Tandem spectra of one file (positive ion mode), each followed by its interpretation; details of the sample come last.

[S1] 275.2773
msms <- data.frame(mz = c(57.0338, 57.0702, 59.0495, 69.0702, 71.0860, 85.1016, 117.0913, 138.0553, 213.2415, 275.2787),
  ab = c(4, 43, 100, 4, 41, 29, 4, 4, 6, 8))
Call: Ion formula C16H36NO2+; adduct and structure open. The selected precursor is its M+1 isotope peak. (p = 0.93) The spectrum may be mixed. Retention 189 s. CE 35.

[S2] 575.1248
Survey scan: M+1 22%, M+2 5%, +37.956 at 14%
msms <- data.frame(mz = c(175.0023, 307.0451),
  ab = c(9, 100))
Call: Best ion formula, uncertain: C20H24KN8O10+. Another ion of the same compound would help confirm this. (p = 0.85). Retention 198 s. CE 35.
Peaks:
- 175.0023 = C5H4KN4O+

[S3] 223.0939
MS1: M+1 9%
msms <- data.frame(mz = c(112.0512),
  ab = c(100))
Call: Ion formula C8H11N6O2+; adduct and structure open. Likely class: Diazines. (p = 1.00). Retention 194 s. CE 35.
Peaks:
- 112.0512 = C4H6N3O+

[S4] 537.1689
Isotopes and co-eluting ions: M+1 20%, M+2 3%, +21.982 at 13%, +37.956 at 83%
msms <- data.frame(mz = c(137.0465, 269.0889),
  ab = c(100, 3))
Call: Ion formula C20H25N8O10+; adduct and structure open. Likely class: Purine nucleosides. (p = 0.99). Retention 198 s. CE 35.
Peaks:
- 137.0465 = C5H5N4O+
Chance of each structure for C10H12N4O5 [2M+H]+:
- 0.30 Inosine, O=c1nc[nH]c2c1ncn2C1OC(CO)C(O)C1O
- 0.70 something else

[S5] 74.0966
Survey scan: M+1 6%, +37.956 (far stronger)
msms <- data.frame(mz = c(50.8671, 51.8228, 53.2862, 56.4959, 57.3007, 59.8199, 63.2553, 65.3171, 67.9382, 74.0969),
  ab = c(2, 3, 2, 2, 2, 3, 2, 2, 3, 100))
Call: Best ion formula, uncertain: C4H12N+. Possibly formed in the source. Retention 186 s. CE 35.

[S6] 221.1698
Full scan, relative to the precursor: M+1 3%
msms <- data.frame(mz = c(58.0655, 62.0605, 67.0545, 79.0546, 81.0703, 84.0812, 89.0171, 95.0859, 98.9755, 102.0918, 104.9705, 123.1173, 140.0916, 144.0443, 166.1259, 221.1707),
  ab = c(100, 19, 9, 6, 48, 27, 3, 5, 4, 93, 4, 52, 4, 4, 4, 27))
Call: Likely multiply charged ion. Another ion of the same compound would help confirm this. (p = 0.90). Retention 198 s. CE 35.

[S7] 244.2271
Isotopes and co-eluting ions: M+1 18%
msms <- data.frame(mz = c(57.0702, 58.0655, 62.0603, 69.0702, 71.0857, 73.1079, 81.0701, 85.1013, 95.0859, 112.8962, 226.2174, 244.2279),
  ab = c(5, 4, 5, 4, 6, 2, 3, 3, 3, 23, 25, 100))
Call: C14H30NO2+; most likely C14H29NO2 as [M+H]+. No structure assigned. (p = 0.87). Retention 194 s. CE 35.
Peaks:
- 244.2279 = C14H30NO2+ precursor
- 226.2174 = C14H28NO+ (H2O lost)
- 95.0859 = C7H11+
- 85.1013 = C6H13+
- 81.0701 = C6H9+
- 71.0857 = C5H11+
- 69.0702 = C5H9+
- 62.0603 = C2H8NO+
- 58.0655 = C3H8N+
- 57.0702 = C4H9+

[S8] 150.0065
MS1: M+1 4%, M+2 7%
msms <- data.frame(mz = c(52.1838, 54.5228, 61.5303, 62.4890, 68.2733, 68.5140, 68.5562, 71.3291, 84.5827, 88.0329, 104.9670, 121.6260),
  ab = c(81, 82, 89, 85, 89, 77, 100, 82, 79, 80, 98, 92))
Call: Ion formula C4H5KN3O+; adduct and structure open. Another ion of the same compound would help confirm this. Much of the strong signal is not assigned to this ion. Retention 190 s. CE 35.

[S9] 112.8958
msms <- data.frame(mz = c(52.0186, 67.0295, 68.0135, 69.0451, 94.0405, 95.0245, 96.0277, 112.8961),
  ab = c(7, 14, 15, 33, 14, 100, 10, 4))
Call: No confident match or formula. The spectrum may be mixed. Retention 186 s. CE 35.

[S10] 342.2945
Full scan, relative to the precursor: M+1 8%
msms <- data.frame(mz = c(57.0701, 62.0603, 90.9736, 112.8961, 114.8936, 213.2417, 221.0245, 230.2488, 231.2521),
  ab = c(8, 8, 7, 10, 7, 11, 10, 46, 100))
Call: Unassigned. Retention 192 s. CE 35.

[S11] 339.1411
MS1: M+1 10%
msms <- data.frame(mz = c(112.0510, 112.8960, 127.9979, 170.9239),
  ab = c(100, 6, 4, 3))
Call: Best ion formula, uncertain: C13H19N6O5+. (p = 0.51). Retention 198 s. CE 35.
Peaks:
- 112.0510 = C4H6N3O+

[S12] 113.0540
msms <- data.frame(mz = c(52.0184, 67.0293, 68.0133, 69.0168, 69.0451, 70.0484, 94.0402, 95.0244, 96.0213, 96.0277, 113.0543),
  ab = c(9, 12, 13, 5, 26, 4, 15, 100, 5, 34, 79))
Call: Likely Cytosine, N=c1ccnc(O)[nH]1 (C4H5N3O, [M+H]+). Likely class: Diazines. The selected precursor is its M+1 isotope peak. (p = 0.85) The spectrum may be mixed. Retention 184 s. CE 35.

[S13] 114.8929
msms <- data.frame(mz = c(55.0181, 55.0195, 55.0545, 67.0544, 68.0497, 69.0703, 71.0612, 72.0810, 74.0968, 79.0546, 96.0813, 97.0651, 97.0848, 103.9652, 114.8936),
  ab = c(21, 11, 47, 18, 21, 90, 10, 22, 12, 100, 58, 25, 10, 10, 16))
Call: Unassigned. The spectrum may be mixed. Retention 196 s. CE 35.

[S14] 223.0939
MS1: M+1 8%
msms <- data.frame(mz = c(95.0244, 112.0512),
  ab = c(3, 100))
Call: Ion formula C8H11N6O2+; adduct and structure open. Likely class: Diazines. (p = 1.00). Retention 189 s. CE 35.
Peaks:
- 112.0512 = C4H6N3O+

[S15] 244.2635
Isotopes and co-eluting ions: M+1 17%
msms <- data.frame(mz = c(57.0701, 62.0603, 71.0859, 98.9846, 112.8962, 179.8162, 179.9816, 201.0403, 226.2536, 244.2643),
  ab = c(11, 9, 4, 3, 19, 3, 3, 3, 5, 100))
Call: C15H34NO+; most likely C15H33NO as [M+H]+. No structure assigned. Retention 189 s. CE 35.

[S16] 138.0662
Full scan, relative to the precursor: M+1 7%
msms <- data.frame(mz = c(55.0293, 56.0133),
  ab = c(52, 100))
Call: Ion formula C6H8N3O+; adduct and structure open. This scan alone may not settle the call. (p = 0.96). Retention 193 s. CE 35.
Peaks:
- 56.0133 = C2H2NO+ (C4H6N2 lost)
- 55.0293 = C2H3N2+ (C4H5NO lost)

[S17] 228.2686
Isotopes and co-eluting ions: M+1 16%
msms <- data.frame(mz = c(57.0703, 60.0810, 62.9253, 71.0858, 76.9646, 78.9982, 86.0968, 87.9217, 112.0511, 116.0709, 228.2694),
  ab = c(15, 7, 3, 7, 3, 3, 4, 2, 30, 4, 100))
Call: Best ion formula, uncertain: C15H34N+. Retention 188 s. CE 35.

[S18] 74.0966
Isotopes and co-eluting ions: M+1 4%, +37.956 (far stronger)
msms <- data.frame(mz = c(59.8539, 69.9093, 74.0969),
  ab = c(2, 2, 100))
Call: Best ion formula, uncertain: C4H12N+. This scan alone may not settle the call. Retention 191 s. CE 35.

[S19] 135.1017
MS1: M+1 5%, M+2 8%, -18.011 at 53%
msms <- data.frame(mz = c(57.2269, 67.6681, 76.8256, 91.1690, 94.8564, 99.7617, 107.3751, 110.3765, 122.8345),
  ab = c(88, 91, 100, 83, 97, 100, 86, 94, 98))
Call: Ion formula C6H15O3+; adduct and structure open. This scan alone may not settle the call. Much of the strong signal is not assigned to this ion. Retention 193 s. CE 35.

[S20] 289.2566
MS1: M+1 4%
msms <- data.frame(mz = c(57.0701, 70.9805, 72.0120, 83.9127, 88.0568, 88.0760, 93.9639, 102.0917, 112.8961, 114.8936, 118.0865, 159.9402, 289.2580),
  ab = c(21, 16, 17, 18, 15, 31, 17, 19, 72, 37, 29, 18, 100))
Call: Ion formula C16H34NO3+; adduct and structure open. The selected precursor is its M+1 isotope peak. Retention 194 s. CE 35.

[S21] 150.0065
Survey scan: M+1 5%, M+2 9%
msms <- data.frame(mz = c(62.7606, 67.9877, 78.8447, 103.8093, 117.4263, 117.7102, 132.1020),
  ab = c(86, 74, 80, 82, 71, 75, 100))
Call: Ion formula C4H5KN3O+; adduct and structure open. Another ion of the same compound would help confirm this. Much of the strong signal is not assigned to this ion. Retention 185 s. CE 35.

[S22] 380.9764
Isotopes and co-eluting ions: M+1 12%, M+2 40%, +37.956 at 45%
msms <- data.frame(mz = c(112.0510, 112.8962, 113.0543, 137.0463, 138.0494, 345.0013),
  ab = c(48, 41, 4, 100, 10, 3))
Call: No annotation. Retention 198 s. CE 35.

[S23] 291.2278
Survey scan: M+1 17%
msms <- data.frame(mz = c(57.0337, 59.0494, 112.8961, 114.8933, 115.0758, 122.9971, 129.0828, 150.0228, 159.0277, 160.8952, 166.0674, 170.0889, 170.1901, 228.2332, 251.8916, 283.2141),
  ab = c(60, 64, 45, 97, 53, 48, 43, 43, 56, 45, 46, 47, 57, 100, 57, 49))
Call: Best ion formula, uncertain: C14H31N2O4+. Another ion of the same compound would help confirm this. Much of the strong signal is not assigned to this ion. Retention 191 s. CE 35.

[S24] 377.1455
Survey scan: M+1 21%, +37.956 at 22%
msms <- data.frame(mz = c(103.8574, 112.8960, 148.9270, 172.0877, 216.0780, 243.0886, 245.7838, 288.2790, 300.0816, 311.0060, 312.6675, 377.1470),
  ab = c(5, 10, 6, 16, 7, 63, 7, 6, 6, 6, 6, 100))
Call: [M+H]+ of C17H20N4O6; best candidate, uncertain: Riboflavin, Cc1cc2nc3c(=O)[nH]c(=O)nc-3n(CC(O)C(O)C(O)CO)c2cc1C. Likely class: Pteridines and derivatives. This scan alone may not settle the call. (p = 0.57). Retention 189 s. CE 35.
Peaks:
- 377.1470 = C17H21N4O6+ precursor
- 243.0886 = C12H11N4O2+
- 216.0780 = C11H10N3O2+
- 172.0877 = C10H10N3+
Chance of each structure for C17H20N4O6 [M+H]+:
- 0.57 Riboflavin, Cc1cc2nc3c(=O)[nH]c(=O)nc-3n(CC(O)C(O)C(O)CO)c2cc1C
- 0.14 Cc1ccc2c(nc3c(=O)[nH]c(=O)nc-3n2CC(O)C(O)C(O)CO)c1C
- 0.03 Cc1cccc2c1nc1c(=O)n(C)c(=O)nc-1n2CC(O)C(O)C(O)CO
- 0.26 something else

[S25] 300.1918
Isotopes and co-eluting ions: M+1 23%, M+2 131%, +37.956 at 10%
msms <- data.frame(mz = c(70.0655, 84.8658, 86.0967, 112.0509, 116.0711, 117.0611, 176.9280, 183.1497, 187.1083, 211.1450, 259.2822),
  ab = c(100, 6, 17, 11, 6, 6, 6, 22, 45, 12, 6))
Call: C14H26N3O4+; most likely C14H25N3O4 as [M+H]+. No structure assigned. (p = 0.97). Retention 187 s. CE 35.
Peaks:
- 211.1450 = C11H19N2O2+ (C3H7NO2 lost)
- 187.1083 = C8H15N2O3+
- 183.1497 = C10H19N2O+
- 116.0711 = C5H10NO2+
- 112.0509 = C4H6N3O+
- 86.0967 = C5H12N+
- 70.0655 = C4H8N+
Chance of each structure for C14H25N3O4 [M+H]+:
- 0.16 Ile-Pro-Ala, CCC(C)C(N)C(=O)N1CCCC1C(=O)NC(C)C(=O)O
- 0.11 Leu-Pro-Ala, CC(C)CC(N)C(=O)N1CCCC1C(=O)NC(C)C(=O)O
- 0.73 something else

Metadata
Organism or sample type: Vibrio cholerae
Acquired on: Thermo Fusion Orbitrap
Study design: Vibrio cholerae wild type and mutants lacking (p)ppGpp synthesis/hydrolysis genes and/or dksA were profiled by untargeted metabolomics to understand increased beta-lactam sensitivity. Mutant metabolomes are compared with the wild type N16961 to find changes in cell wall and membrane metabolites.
Run details: method: hilic pos; material: bacterial cells; strain: N16961 background
Dataset: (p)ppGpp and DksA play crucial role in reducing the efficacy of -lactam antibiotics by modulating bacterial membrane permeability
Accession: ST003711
